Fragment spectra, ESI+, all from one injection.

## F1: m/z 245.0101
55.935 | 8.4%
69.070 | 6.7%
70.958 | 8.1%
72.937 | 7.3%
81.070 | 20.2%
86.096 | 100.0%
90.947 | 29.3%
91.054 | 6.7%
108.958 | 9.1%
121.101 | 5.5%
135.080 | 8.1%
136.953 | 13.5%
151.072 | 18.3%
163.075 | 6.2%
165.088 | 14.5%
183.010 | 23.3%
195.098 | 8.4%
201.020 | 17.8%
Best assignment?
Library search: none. No formula scored well. Neutral losses: CO2 to 201.020. Fragments with one fitting formula: 91.054 C7H7+. Observed at 101 s.

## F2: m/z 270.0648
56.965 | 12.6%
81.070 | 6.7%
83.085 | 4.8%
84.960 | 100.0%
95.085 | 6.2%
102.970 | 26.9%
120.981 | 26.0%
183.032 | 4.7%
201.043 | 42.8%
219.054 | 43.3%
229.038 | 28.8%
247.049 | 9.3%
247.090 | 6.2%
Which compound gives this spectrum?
Reads as calcium adduct ion (CaC10H16NO5+). (p = 0.59). Observed at 98 s.

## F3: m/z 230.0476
56.965 | 7.2%
62.982 | 15.7%
81.070 | 12.3% C6H9+
83.085 | 12.2% C6H11+
84.960 | 16.1%
109.052 | 33.7% C6H7NO+•
121.065 | 6.5% C8H9O+
122.019 | 16.2% C7H6S+•
126.091 | 20.0% C7H12NO+
184.039 | 91.1%
185.042 | 6.1%
188.037 | 100.0% C7H10NO3S+
189.052 | 7.2%
189.088 | 6.6%
201.043 | 6.2%
202.049 | 5.5%
212.034 | 23.7%
230.045 | 25.1%
What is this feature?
Best ion formula, uncertain: C9H12NO4S+. This spectrum alone may not be enough to confirm it. (p = 0.79). Observed at 99 s.

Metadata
Organism or sample type: Alternaria
MS platform: Q Exactive
Study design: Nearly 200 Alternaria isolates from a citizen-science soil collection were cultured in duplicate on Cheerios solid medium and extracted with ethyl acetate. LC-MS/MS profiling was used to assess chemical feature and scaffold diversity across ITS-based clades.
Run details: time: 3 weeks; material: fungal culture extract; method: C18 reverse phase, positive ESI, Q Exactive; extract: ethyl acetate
Data set: Chemical and Genetic Fungal Diversity
